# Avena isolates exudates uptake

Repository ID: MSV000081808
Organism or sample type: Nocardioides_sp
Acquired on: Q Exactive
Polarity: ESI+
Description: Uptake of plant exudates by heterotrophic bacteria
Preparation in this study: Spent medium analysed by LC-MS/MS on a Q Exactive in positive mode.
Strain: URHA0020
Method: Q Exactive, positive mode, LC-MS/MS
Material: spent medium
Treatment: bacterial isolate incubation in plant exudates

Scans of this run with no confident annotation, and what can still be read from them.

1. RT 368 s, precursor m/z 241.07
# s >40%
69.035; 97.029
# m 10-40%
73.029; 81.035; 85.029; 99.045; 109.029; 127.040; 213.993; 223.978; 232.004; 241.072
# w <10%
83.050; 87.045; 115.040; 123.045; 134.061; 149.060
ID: Small ions: 127.040 C6H7O3+, 123.045 C7H7O2+, 115.040 C5H7O3+, 109.029 C6H5O2+, 99.045 C5H7O2+, 97.029 C5H5O2+, 87.045 C4H7O2+, 85.029 C4H5O2+, 83.050 C5H7O+, 81.035 C5H5O+, 73.029 C3H5O2+, 69.035 C4H5O+. No confident formula. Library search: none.

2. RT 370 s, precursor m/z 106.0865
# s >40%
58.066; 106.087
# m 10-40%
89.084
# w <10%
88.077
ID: Small ions: 88.077 C4H10NO+. No confident formula. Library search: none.

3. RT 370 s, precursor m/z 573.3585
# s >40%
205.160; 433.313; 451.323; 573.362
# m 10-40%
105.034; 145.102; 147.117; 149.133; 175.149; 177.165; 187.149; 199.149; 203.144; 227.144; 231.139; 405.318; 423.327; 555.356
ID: Small ions: 149.133 C11H17+, 147.117 C11H15+, 145.102 C11H13+. No confident formula. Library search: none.

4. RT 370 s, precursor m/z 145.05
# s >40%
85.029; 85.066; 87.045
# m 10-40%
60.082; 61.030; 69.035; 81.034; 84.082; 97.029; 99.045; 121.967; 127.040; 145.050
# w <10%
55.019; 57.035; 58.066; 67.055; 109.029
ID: Small ions: 127.040 C6H7O3+, 99.045 C5H7O2+, 97.029 C5H5O2+, 87.045 C4H7O2+, 85.066 C5H9O+, 85.029 C4H5O2+, 81.034 C5H5O+, 67.055 C5H7+. Commonly read as 85.029 (the acylcarnitine marker), though other structures fit. No confident formula. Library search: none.

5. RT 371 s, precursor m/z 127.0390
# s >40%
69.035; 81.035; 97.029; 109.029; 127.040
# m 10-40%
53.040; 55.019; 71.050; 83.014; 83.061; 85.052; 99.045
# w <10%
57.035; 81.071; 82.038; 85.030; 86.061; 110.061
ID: Small ions: 109.029 C6H5O2+, 99.045 C5H7O2+, 97.029 C5H5O2+, 85.030 C4H5O2+, 83.014 C4H3O2+, 81.035 C5H5O+, 71.050 C4H7O+. No confident formula. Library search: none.

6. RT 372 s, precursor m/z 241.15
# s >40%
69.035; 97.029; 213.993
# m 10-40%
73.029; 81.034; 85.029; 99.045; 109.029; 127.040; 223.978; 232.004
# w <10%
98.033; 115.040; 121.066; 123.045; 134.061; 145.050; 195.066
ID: No confident formula. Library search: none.

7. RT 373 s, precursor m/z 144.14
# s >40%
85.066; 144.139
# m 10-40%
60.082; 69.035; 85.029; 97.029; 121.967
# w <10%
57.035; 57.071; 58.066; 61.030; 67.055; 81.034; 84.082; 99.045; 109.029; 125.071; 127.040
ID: Small ions: 85.066 C5H9O+, 84.082 C5H10N+. No confident formula. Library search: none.

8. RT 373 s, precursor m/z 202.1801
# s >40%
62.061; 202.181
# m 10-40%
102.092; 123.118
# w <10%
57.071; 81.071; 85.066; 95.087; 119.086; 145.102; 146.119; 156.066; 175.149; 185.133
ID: Small ions: 146.119 C7H16NO2+, 102.092 C5H12NO+, 85.066 C5H9O+. No confident formula. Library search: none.

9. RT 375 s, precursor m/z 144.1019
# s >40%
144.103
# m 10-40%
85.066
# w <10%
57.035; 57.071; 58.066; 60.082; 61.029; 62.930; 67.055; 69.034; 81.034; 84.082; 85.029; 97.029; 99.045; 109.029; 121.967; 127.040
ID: Small ions: 99.045 C5H7O2+, 85.066 C5H9O+, 85.029 C4H5O2+, 84.082 C5H10N+, 69.034 C4H5O+, 67.055 C5H7+, 61.029 C2H5O2+. Commonly read as 85.029 (the acylcarnitine marker), though other structures fit. No confident formula. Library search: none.

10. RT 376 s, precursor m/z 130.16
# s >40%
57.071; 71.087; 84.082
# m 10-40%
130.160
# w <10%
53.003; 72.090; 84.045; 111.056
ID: Small ions: 71.087 C5H11+. No confident formula. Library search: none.

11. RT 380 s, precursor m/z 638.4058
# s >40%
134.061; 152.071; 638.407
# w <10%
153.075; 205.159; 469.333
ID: Small ions: 152.071 C8H10NO2+. No confident formula. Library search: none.

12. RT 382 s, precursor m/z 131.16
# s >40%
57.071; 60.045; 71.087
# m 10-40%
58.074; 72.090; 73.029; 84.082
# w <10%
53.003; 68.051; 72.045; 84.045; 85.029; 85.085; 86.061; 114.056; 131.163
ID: No confident formula. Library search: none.

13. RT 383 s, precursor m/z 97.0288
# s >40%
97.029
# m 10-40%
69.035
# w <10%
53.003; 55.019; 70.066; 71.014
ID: Small ions: 71.014 C3H3O2+, 69.035 C4H5O+. No confident formula. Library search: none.

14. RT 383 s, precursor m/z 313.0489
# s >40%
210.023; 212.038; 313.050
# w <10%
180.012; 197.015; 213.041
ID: No confident formula. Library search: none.

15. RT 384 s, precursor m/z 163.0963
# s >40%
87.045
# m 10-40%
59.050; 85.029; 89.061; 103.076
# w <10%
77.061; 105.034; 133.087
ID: Small ions: 103.076 C5H11O2+, 89.061 C4H9O2+, 87.045 C4H7O2+, 77.061 C3H9O2+. Commonly read as 89.061 (polyethylene glycol unit), though other structures fit. No confident formula. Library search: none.
